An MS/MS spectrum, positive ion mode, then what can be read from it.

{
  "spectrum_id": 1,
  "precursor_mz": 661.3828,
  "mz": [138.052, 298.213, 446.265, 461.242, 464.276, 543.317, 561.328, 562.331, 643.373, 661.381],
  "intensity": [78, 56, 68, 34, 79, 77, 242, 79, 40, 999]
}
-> Formula candidates: C39H53N2O7+, score 0.18. Mass differences fit H2O to 643.373. Retention time: 14.8 min.

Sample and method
Organism or sample type: Tethya (sponge)
Run details: extract: dichloromethane-methanol (1:1); setting: Solomon Islands; material: frozen sponge tissue; method: C18 reversed phase, positive ESI, Bruker ImpactII Qq-TOF
Dataset: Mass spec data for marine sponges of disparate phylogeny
